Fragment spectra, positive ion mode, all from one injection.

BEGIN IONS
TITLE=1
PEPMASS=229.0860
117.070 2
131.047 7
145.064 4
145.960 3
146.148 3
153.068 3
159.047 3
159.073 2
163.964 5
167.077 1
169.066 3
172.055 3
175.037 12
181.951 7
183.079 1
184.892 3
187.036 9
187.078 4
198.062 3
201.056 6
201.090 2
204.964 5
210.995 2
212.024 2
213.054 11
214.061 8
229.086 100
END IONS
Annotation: Ion C14H13O3+, likely [M+H]+ of C14H12O3; structure open. RT 9.3 min.

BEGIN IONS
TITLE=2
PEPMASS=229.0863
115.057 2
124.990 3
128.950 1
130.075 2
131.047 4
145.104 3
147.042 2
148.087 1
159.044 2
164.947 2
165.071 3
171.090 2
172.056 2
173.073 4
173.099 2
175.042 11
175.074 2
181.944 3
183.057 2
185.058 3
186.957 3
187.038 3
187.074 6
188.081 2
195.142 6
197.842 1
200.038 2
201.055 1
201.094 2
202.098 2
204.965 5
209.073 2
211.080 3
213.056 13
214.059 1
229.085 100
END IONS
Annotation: Composition C14H13O3+; not identified further. RT 9.1 min.

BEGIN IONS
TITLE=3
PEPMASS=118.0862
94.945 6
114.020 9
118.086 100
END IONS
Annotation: Composition C5H12NO2+; not identified further. A better scan would help confirm this. RT 9.2 min.

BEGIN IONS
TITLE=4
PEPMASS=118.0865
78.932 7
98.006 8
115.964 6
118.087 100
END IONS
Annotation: Ion formula probably C5H12NO2+. RT 9.3 min.

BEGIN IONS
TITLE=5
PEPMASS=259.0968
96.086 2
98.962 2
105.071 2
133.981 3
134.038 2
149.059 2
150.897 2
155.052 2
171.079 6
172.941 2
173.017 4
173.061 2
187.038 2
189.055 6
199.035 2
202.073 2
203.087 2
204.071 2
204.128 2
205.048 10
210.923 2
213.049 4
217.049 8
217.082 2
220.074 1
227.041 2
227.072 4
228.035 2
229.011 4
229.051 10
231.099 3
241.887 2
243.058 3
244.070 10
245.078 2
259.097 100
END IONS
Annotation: Composition C15H15O4+; not identified further. RT 9.3 min.

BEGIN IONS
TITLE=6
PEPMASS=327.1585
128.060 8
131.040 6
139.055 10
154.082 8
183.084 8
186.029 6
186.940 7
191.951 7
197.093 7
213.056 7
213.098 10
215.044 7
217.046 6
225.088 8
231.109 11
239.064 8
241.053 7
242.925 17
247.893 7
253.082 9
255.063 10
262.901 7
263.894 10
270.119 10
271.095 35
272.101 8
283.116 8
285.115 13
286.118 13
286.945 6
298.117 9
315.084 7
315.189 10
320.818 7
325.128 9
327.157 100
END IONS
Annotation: Ion formula probably C20H23O4+. RT 9.3 min.

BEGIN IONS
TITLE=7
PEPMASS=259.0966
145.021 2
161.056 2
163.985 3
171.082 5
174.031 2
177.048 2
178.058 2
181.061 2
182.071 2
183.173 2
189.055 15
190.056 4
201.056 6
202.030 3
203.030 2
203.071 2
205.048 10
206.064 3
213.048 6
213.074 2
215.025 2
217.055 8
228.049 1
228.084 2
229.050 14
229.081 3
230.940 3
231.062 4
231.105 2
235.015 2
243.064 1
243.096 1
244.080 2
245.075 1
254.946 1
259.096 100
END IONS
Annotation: Ion C15H15O4+, likely [M+H]+ of C15H14O4; structure open. RT 9.3 min.

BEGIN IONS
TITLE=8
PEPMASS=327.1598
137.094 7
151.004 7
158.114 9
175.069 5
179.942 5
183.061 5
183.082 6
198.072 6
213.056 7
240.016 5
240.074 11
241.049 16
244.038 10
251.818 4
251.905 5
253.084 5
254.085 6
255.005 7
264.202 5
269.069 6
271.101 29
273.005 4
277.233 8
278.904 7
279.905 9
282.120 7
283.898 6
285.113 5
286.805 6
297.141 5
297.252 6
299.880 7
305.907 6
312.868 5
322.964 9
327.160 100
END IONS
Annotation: Ion formula probably C20H23O4+. A better scan would help confirm this. RT 9.3 min.

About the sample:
Source: Citrus sinensis
Acquired on: maXis 4G
Preparation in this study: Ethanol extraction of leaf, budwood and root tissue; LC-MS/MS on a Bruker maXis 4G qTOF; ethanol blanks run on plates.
Sample: extract: ethanol; material: Budwood; genotype: rootstock Swingle; strain: Valencia scion; disease rating: 4; health: Sick; setting: orchard grove
Data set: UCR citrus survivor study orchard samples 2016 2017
